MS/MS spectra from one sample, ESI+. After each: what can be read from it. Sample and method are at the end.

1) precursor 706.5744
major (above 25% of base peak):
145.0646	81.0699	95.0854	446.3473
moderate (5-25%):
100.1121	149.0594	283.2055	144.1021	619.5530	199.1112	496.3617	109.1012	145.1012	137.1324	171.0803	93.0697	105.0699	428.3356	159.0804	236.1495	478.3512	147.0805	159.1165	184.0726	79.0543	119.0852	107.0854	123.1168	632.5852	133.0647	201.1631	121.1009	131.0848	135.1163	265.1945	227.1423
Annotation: Fragments with one fitting formula: 144.1021 C7H14NO2+, 109.1012 C8H13+, 100.1121 C6H14N+, 95.0854 C7H11+, 81.0699 C6H9+. Formula candidates: C39H81NO7P+ (score 0.47, explains 96%). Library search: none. RT = 10.2 min

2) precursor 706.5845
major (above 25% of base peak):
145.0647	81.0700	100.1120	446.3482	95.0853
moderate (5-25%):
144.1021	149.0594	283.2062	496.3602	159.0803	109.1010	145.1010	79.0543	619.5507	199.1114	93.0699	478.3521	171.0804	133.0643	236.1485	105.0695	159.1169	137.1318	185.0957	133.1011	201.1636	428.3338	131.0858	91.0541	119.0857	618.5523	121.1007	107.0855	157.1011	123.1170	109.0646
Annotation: Fragments with one fitting formula: 144.1021 C7H14NO2+, 109.1010 C8H13+, 100.1120 C6H14N+, 95.0853 C7H11+, 81.0700 C6H9+. Formula candidates: C39H80NO9+ (score 0.52, explains 100%). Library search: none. RT = 10.2 min

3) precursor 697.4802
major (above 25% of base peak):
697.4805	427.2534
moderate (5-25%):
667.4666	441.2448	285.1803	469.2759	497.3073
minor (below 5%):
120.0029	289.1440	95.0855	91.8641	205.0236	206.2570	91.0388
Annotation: Fragments with one fitting formula: 95.0855 C7H11+, 91.0388 C3H7O3+. No confident formula. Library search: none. RT = 10.4 min

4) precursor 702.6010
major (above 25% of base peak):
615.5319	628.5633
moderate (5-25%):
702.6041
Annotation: Formula candidates: C44H80NO5+ (score 0.50, explains 65%). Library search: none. RT = 10.4 min

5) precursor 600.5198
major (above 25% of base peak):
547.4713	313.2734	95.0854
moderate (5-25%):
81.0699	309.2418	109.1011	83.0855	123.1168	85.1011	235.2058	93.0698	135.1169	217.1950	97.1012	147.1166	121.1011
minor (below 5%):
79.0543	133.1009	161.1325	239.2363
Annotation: Ion formula probably C35H70NO6+. RT = 10.4 min

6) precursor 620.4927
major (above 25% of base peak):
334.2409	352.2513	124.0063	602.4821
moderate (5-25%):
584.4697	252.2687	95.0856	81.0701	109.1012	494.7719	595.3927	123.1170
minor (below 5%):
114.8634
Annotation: Losses from the precursor: H2O to 602.4821, 2 H2O to 584.4697. Assigned ions: 352.2513 C17H38NO4S+, 334.2409 C17H36NO3S+, 124.0063 C2H6NO3S+. [M+H]+ of C34H69NO6S; a weak lead is Sulfobacin A, CC(C)CCCCCCCCCCCC(O)CC(=O)NC(CS(=O)(=O)O)C(O)CCCCCCCCCCCC(C)C or something close to it. Likely class: Fatty Acyls. Estimated probability 0.53. RT = 10.4 min.
Chance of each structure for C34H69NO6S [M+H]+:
  Sulfobacin A, CC(C)CCCCCCCCCCCC(O)CC(=O)NC(CS(=O)(=O)O)C(O)CCCCCCCCCCCC(C)C 0.53
  CCCCCCCCCCCCCCCC(O)C(=O)NC(CS(=O)(=O)O)C(O)CCCCCCCCCCCCCC 0.09
  none of these 0.38

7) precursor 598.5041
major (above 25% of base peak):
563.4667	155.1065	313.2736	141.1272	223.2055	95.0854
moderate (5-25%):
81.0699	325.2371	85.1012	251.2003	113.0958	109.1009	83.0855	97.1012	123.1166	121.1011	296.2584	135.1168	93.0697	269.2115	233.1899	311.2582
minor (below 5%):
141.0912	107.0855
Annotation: Losses from the precursor: H2O + NH3 to 563.4667. Ion formula probably C35H68NO6+. RT = 10.5 min

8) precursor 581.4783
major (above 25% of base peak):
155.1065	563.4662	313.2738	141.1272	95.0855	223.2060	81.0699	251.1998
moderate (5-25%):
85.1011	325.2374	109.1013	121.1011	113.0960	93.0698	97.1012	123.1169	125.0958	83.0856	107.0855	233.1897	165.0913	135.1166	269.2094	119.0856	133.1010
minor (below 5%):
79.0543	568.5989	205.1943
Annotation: Losses from the precursor: H2O to 563.4662. Peaks explained: 563.4662 C35H63O5+, 313.2738 C19H37O3+, 155.1065 C9H15O2+, 141.1272 C9H17O+. Ion formula probably C35H65O6+. Likely class: Glycerolipids. Estimated probability 0.77. RT = 10.5 min

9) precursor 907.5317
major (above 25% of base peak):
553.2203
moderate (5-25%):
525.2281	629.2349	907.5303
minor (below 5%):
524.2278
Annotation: Ion formula probably C55H72N4NaO6+. Estimated probability 0.63. RT = 10.5 min.
Chance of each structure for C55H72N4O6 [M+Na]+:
  Pheophytin-b, C=Cc1c(C)c2cc3nc(c4c5[nH]c(cc6nc(cc1[nH]2)C(C=O)=C6CC)c(C)c5C(=O)C4C(=O)OC)C(CCC(=O)OCC=C(C)CCCC(C)CCCC(C)CCCC(C)C)C3C 0.30
  none of these 0.70

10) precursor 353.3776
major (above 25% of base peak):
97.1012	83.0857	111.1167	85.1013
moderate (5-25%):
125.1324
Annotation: Assigned ions: 111.1167 C8H15+, 97.1012 C7H13+, 83.0857 C6H11+. Likely formula C24H48O ([M+H]+, ion C24H49O+). Estimated probability 0.85. RT = 10.5 min

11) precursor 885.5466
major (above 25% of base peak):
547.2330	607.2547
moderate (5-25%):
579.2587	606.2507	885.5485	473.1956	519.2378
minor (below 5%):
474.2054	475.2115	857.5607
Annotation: [M+H]+ of C55H72N4O6; a weak lead is Pheophytin-b, C=Cc1c(C)c2cc3nc(c4c5[nH]c(cc6nc(cc1[nH]2)C(C=O)=C6CC)c(C)c5C(=O)C4C(=O)OC)C(CCC(=O)OCC=C(C)CCCC(C)CCCC(C)CCCC(C)C)C3C or something close to it. Likely class: Tetrapyrroles and derivatives. Estimated probability 0.65. RT = 10.6 min.
Chance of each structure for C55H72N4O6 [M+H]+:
  Pheophytin-b, C=Cc1c(C)c2cc3nc(c4c5[nH]c(cc6nc(cc1[nH]2)C(C=O)=C6CC)c(C)c5C(=O)C4C(=O)OC)C(CCC(=O)OCC=C(C)CCCC(C)CCCC(C)CCCC(C)C)C3C 0.65
  none of these 0.35

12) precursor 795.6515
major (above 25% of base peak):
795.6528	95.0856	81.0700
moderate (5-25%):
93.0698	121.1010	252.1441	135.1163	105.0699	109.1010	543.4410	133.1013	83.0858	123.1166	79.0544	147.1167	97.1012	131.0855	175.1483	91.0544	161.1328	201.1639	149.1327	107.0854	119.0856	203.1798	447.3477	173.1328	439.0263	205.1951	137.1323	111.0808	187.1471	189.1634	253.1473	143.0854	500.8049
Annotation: Fragments: 135.1163 C10H15+, 121.1010 C9H13+, 105.0699 C8H9+, 95.0856 C7H11+, 93.0698 C7H9+, 81.0700 C6H9+. Ion formula probably C51H87O6+. RT = 10.6 min

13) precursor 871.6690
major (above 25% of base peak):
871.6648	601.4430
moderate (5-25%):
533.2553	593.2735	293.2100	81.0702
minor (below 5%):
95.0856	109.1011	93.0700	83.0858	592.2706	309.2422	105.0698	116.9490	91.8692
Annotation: Fragments with one fitting formula: 109.1011 C8H13+, 95.0856 C7H11+, 93.0700 C7H9+, 83.0858 C6H11+, 81.0702 C6H9+. No confident formula. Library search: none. RT = 10.6 min

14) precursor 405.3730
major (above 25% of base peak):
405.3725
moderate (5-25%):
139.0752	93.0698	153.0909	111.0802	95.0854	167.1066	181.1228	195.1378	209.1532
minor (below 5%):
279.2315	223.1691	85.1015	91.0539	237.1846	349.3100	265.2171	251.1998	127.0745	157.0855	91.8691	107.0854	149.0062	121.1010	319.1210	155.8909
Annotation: Losses from the precursor: C4H8 to 349.3100. Fragments with one fitting formula: 107.0854 C8H11+, 95.0854 C7H11+, 93.0698 C7H9+, 91.0539 C7H7+, 85.1015 C6H13+. Formula candidates: C27H49O2+ (score 0.89, explains 94%). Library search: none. RT = 10.6 min

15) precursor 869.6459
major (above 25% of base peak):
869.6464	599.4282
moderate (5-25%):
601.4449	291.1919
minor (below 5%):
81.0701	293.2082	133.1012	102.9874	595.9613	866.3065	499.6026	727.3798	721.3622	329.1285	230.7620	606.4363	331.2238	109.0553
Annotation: Fragments with one fitting formula: 133.1012 C10H13+, 81.0701 C6H9+. No confident formula. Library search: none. RT = 10.7 min

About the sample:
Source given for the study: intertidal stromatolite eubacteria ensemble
Acquired on: Q Exactive
Preparation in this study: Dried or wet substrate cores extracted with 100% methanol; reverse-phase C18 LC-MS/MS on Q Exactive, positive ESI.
Material: stromatolite substrate core
Method: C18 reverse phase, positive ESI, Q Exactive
Extract: methanol (100%)
Core depth: top
Study: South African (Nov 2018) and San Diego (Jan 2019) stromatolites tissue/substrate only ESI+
